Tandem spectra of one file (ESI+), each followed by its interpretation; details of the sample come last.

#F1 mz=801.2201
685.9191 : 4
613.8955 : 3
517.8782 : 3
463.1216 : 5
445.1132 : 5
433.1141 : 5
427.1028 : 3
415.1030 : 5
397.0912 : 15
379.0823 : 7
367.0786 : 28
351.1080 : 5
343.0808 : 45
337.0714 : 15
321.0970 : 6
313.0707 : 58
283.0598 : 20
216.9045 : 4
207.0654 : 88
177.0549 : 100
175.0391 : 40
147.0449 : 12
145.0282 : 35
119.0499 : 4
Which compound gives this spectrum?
Tentatively 6'''-O-Sinapoylsaponarin, COc1cc(C=CC(=O)OCC2OC(Oc3cc4oc(-c5ccc(O)cc5)cc(=O)c4c(O)c3C3OC(CO)C(O)C(O)C3O)C(O)C(O)C2O)cc(OC)c1O or a related isomer (C38H40O19, [M+H]+). Confidence 0.52. RT = 2.7 min.
Ranked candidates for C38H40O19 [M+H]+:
  14% 6'''-O-Sinapoylsaponarin, COc1cc(C=CC(=O)OCC2OC(Oc3cc4oc(-c5ccc(O)cc5)cc(=O)c4c(O)c3C3OC(CO)C(O)C(O)C3O)C(O)C(O)C2O)cc(OC)c1O
  9% 2''-O-(6-sinapoylglucosyl)isovitexin, COc1cc(C=CC(=O)OCC2OC(OC3C(c4c(O)cc5oc(-c6ccc(O)cc6)cc(=O)c5c4O)OC(CO)C(O)C3O)C(O)C(O)C2O)cc(OC)c1O
  77% not listed
Fragment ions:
  145.0282: C9H5O2+
  147.0449: C9H7O2+
  175.0391: C10H7O3+
  177.0549: C10H9O3+
  207.0654: C11H11O4+
  283.0598: C16H11O5+
  313.0707: C17H13O6+
  321.0970: C16H17O7+
  337.0714: C19H13O6+
  343.0808: C18H15O7+
  351.1080: C17H19O8+
  379.0823: C21H15O7+
  397.0912: C21H17O8+
  415.1030: C21H19O9+
  433.1141: C21H21O10+
  445.1132: C22H21O10+

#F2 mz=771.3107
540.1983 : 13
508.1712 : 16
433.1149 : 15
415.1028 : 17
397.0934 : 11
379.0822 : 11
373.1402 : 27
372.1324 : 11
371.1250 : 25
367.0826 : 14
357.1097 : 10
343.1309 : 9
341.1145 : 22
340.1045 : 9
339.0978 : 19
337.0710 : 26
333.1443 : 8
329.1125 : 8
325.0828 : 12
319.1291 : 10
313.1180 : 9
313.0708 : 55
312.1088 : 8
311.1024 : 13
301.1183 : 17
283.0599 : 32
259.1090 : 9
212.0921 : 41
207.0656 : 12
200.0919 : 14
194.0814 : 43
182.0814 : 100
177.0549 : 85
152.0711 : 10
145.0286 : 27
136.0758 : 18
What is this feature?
By mass alone: 152.0711 C8H10NO2+, 136.0758 C8H10NO+. Possible markers: 136.0758 (tyrosine immonium). No confident formula. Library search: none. RT = 2.8 min

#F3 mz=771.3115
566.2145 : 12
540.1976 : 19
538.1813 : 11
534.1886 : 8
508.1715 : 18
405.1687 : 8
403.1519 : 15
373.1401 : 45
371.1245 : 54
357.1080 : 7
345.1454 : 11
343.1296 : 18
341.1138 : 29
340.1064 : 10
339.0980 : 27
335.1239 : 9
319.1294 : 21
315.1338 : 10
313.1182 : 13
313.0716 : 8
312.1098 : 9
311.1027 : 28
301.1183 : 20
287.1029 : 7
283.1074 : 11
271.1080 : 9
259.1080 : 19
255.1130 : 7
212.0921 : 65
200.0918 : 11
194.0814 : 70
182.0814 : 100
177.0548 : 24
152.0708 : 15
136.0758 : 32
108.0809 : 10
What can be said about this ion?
By mass alone: 152.0708 C8H10NO2+, 136.0758 C8H10NO+, 108.0809 C7H10N+. Possible markers: 136.0758 (tyrosine immonium). No confident formula. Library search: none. RT = 2.7 min

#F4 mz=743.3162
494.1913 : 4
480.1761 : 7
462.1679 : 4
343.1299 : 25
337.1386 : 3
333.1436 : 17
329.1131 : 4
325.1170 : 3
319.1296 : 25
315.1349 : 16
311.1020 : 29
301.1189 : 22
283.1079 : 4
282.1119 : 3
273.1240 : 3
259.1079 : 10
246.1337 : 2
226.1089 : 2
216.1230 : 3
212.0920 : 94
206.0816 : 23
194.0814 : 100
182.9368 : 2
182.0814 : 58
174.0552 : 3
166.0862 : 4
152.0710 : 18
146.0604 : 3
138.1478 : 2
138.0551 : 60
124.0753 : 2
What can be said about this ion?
By mass alone: 152.0710 C8H10NO2+, 138.0551 C7H8NO2+. No confident formula. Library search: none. RT = 2.4 min

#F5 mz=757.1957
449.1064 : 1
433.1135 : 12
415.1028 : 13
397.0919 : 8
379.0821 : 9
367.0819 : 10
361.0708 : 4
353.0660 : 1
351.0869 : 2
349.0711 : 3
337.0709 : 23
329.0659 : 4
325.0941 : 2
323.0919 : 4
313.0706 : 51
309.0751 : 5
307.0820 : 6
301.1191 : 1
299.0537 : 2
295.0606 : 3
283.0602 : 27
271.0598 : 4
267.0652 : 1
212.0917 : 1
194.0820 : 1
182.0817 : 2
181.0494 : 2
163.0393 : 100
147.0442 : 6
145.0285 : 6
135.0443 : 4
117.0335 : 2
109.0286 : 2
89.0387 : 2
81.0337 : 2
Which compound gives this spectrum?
Tentatively O=C(C=Cc1ccc(O)c(O)c1)OCC1OC(OC2C(c3c(O)cc4oc(-c5ccc(O)cc5)cc(=O)c4c3O)OC(CO)C(O)C2O)C(O)C(O)C1O or a related isomer (C36H36O18, [M+H]+). Confidence 0.53. RT = 2.6 min.
Ranked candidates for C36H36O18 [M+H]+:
  23% O=C(C=Cc1ccc(O)c(O)c1)OCC1OC(OC2C(c3c(O)cc4oc(-c5ccc(O)cc5)cc(=O)c4c3O)OC(CO)C(O)C2O)C(O)C(O)C1O
  8% Isovitexin 7-O-(6'''-caffeoyl)-glucopyranoside, O=C(C=Cc1ccc(O)c(O)c1)OCC1OC(Oc2cc3oc(-c4ccc(O)cc4)cc(=O)c3c(O)c2C2OC(CO)C(O)C(O)C2O)C(O)C(O)C1O
  69% not listed
Fragment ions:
  145.0285: C9H5O2+
  147.0442: C9H7O2+
  163.0393: C9H7O3+
  271.0598: C15H11O5+
  283.0602: C16H11O5+
  307.0820: C15H15O7+
  309.0751: C18H13O5+
  313.0706: C17H13O6+
  337.0709: C19H13O6+
  361.0708: C21H13O6+
  367.0819: C20H15O7+
  379.0821: C21H15O7+
  397.0919: C21H17O8+
  415.1028: C21H19O9+
  433.1135: C21H21O10+

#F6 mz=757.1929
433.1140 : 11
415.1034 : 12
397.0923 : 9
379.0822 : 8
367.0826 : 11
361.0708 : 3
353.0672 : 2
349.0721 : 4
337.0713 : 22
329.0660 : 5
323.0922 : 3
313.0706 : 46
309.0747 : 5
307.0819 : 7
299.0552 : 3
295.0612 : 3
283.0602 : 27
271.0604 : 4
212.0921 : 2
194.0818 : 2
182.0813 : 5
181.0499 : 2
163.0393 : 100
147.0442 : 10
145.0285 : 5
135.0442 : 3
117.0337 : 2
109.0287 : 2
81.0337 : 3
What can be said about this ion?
Candidate ion formulas, none certain: C24H42N2O23P+ 0.61; C43H33O13+ 0.32. Top candidate: [M+H]+ of C24H41N2O23P. Under C24H42N2O23P+: assigned ions: 433.1140 C21H21O10+, 397.0923 C21H17O8+, 337.0713 C19H13O6+, 329.0660 C17H13O7+, 313.0706 C17H13O6+, 309.0747 C11H18O8P+, 307.0819 C15H15O7+, 283.0602 C16H11O5+, 271.0604 C15H11O5+, 182.0813 C9H12NO3+, 163.0393 C9H7O3+, 147.0442 C9H7O2+, 145.0285 C9H5O2+. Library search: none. RT = 2.6 min

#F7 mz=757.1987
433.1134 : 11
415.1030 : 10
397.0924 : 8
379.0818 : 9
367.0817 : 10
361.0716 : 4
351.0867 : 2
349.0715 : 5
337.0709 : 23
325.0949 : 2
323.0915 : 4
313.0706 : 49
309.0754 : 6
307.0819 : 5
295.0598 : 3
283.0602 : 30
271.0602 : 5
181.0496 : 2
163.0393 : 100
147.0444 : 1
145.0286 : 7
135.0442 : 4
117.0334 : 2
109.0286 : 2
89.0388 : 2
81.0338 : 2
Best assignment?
Tentatively O=C(C=Cc1ccc(O)c(O)c1)OCC1OC(OC2C(c3c(O)cc4oc(-c5ccc(O)cc5)cc(=O)c4c3O)OC(CO)C(O)C2O)C(O)C(O)C1O or a related isomer (C36H36O18, [M+H]+). Likely class: Flavonoids. Confidence 0.53. RT = 2.5 min.
Ranked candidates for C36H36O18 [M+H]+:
  23% O=C(C=Cc1ccc(O)c(O)c1)OCC1OC(OC2C(c3c(O)cc4oc(-c5ccc(O)cc5)cc(=O)c4c3O)OC(CO)C(O)C2O)C(O)C(O)C1O
  8% Isovitexin 7-O-(6'''-caffeoyl)-glucopyranoside, O=C(C=Cc1ccc(O)c(O)c1)OCC1OC(Oc2cc3oc(-c4ccc(O)cc4)cc(=O)c3c(O)c2C2OC(CO)C(O)C(O)C2O)C(O)C(O)C1O
  69% not listed
Fragment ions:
  145.0286: C9H5O2+
  163.0393: C9H7O3+
  271.0602: C15H11O5+
  283.0602: C16H11O5+
  307.0819: C15H15O7+
  309.0754: C18H13O5+
  313.0706: C17H13O6+
  323.0915: C19H15O5+
  337.0709: C19H13O6+
  349.0715: C20H13O6+
  361.0716: C21H13O6+
  367.0817: C20H15O7+
  379.0818: C21H15O7+
  397.0924: C21H17O8+
  415.1030: C21H19O9+
  433.1134: C21H21O10+

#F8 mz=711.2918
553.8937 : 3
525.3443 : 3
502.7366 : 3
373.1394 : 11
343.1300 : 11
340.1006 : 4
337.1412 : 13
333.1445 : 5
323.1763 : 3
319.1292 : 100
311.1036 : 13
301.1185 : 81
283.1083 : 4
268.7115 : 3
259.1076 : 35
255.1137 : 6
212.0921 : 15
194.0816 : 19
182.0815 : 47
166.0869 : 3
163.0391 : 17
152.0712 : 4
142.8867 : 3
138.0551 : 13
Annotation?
By mass alone: 138.0551 C7H8NO2+. Candidate ion formulas, none certain: C40H43N2O10+ 0.11. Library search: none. RT = 2.5 min

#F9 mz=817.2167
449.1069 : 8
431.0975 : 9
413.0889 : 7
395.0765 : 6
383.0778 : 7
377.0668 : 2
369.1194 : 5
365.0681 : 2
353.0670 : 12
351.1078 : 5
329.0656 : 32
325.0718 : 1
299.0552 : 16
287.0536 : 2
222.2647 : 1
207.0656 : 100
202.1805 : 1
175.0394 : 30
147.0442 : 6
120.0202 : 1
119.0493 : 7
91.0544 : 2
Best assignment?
Tentatively 7-O-(6-sinapoylglucosyl)isoorientin, COc1cc(C=CC(=O)OCC2OC(Oc3cc4oc(-c5ccc(O)c(O)c5)cc(=O)c4c(O)c3C3OC(CO)C(O)C(O)C3O)C(O)C(O)C2O)cc(OC)c1O or a related isomer (C38H40O20, [M+H]+). Confidence 0.53. RT = 2.4 min.
Ranked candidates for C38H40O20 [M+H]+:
  27% 7-O-(6-sinapoylglucosyl)isoorientin, COc1cc(C=CC(=O)OCC2OC(Oc3cc4oc(-c5ccc(O)c(O)c5)cc(=O)c4c(O)c3C3OC(CO)C(O)C(O)C3O)C(O)C(O)C2O)cc(OC)c1O
  73% not listed
Fragment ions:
  119.0493: C8H7O+
  147.0442: C9H7O2+
  175.0394: C10H7O3+
  207.0656: C11H11O4+
  299.0552: C16H11O6+
  329.0656: C17H13O7+
  351.1078: C17H19O8+
  353.0670: C19H13O7+
  369.1194: C17H21O9+
  383.0778: C20H15O8+
  395.0765: C21H15O8+
  413.0889: C21H17O9+
  431.0975: C21H19O10+
  449.1069: C21H21O11+

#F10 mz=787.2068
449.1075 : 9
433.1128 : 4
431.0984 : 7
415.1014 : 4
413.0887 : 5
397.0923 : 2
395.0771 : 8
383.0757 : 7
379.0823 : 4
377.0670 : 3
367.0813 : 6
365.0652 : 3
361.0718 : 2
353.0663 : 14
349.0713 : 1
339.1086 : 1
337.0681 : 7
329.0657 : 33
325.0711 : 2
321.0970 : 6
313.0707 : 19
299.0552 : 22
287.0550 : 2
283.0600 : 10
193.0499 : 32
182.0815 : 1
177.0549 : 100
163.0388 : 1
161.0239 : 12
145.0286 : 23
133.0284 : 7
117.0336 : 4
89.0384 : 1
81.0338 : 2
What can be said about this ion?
Likely COc1cc(C=CC(=O)OCC2OC(OC3C(c4c(O)cc5oc(-c6ccc(O)c(O)c6)cc(=O)c5c4O)OC(CO)C(O)C3O)C(O)C(O)C2O)ccc1O or a close isomer (C37H38O19, [M+H]+). Confidence 0.83. RT = 2.5 min.
Fragment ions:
  117.0336: C8H5O+
  133.0284: C8H5O2+
  145.0286: C9H5O2+
  161.0239: C9H5O3+
  177.0549: C10H9O3+
  193.0499: C10H9O4+
  283.0600: C16H11O5+
  299.0552: C16H11O6+
  313.0707: C17H13O6+
  321.0970: C16H17O7+
  329.0657: C17H13O7+
  353.0663: C19H13O7+
  367.0813: C20H15O7+
  383.0757: C20H15O8+
  395.0771: C21H15O8+
  413.0887: C21H17O9+
  431.0984: C21H19O10+
  449.1075: C21H21O11+

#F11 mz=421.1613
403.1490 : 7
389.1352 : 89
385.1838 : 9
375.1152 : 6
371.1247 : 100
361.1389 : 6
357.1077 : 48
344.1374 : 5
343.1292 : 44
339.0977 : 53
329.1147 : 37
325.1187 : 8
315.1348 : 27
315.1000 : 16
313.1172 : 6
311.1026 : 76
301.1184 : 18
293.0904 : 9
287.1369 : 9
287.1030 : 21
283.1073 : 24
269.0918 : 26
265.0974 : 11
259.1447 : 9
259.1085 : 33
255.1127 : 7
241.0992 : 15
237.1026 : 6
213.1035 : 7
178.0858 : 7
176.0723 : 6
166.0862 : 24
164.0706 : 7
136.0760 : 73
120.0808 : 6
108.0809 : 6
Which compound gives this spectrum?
Ion formula probably C20H25N2O8+. A better scan would help confirm this. Confidence 0.85. RT = 2.7 min.
Fragment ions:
  108.0809: C7H10N+
  120.0808: C8H10N+
  136.0760: C8H10NO+
  164.0706: C9H10NO2+
  166.0862: C9H12NO2+
  178.0858: C10H12NO2+
  213.1035: C13H13N2O+
  237.1026: C15H13N2O+ (C5H12O7 lost)
  255.1127: C15H15N2O2+ (C5H10O6 lost)
  259.1085: C14H15N2O3+ (C6H10O5 lost)
  259.1447: C15H19N2O2+ (C5H6O6 lost)
  269.0918: C15H13N2O3+ (C5H12O5 lost)
  283.1073: C16H15N2O3+ (C4H10O5 lost)
  287.1030: C15H15N2O4+ (C5H10O4 lost)
  301.1184: C16H17N2O4+ (C4H8O4 lost)
  311.1026: C17H15N2O4+ (C3H10O4 lost)
  315.1348: C17H19N2O4+ (C3H6O4 lost)
  325.1187: C18H17N2O4+ (C2H8O4 lost)
  329.1147: C17H17N2O5+ (C3H8O3 lost)
  339.0977: C18H15N2O5+ (C2H10O3 lost)
  343.1292: C18H19N2O5+ (C2H6O3 lost)
  357.1077: C18H17N2O6+ (C2H8O2 lost)
  361.1389: C18H21N2O6+ (C2H4O2 lost)
  371.1247: C19H19N2O6+ (CH6O2 lost)
  389.1352: C19H21N2O7+ (CH4O lost)
  403.1490: C20H23N2O7+ (H2O lost)

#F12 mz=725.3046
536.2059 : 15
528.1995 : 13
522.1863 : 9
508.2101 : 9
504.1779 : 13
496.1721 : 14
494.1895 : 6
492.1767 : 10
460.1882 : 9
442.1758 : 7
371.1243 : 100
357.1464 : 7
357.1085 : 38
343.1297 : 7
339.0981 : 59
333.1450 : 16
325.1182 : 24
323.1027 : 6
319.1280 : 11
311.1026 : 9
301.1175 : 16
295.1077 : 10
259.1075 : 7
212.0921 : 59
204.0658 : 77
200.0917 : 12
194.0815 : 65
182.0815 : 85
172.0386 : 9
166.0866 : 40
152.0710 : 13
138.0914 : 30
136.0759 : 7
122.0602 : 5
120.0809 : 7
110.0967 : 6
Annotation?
By mass alone: 152.0710 C8H10NO2+, 138.0914 C8H12NO+, 136.0759 C8H10NO+, 122.0602 C7H8NO+, 120.0809 C8H10N+, 110.0967 C7H12N+. No confident formula. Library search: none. RT = 2.8 min

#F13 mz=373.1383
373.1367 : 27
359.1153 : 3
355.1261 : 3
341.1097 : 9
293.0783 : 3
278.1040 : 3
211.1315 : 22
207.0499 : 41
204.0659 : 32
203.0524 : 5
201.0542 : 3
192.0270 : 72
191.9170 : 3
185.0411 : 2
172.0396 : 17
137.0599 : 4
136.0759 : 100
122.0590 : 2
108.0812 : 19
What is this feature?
Ion formula probably C19H21N2O6+. A better scan would help confirm this. Confidence 0.67. RT = 2.5 min.
Fragment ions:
  108.0812: C7H10N+
  136.0759: C8H10NO+
  172.0396: C10H6NO2+
  204.0659: C11H10NO3+ (C8H11NO3 lost)
  373.1367: precursor

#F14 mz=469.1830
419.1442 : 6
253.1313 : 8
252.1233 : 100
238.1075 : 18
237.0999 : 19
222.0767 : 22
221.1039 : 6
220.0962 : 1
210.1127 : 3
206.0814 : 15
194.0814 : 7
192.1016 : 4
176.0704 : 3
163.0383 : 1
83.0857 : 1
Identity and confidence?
Ion formula probably C21H29N2O10+. A better scan would help confirm this. Confidence 0.78. RT = 2.7 min.
Fragment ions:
  192.1016: C11H14NO2+
  194.0814: C10H12NO3+
  206.0814: C11H12NO3+
  222.0767: C11H12NO4+
  237.0999: C12H15NO4+•
  238.1075: C12H16NO4+
  252.1233: C13H18NO4+
  419.1442: C20H23N2O8+ (CH6O2 lost)

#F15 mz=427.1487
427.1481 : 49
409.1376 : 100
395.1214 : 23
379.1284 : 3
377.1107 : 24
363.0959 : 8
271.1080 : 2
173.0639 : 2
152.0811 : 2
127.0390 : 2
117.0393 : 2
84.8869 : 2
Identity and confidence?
Ion formula probably C20H22F3N2O5+. Confidence 0.54. RT = 2.7 min.
Ranked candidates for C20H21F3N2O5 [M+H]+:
  16% COc1c(N2CCC(C(O)C(F)F)C2)c(F)cc2c(=O)c(C(=O)O)cn(C3CC3)c12
  84% not listed
Fragment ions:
  363.0959: C18H14F3N2O3+ (C2H8O2 lost)
  377.1107: C19H16F3N2O3+ (CH6O2 lost)
  395.1214: C19H18F3N2O4+ (CH4O lost)
  409.1376: C20H20F3N2O4+ (H2O lost)
  427.1481: precursor

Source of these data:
Species: Cucumis melo (melon)
Mass spectrometer: Q Exactive
Material: leaves
Treatment: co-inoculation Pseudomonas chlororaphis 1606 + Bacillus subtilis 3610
Time: 5 days
Project: bacterized leaves
Repository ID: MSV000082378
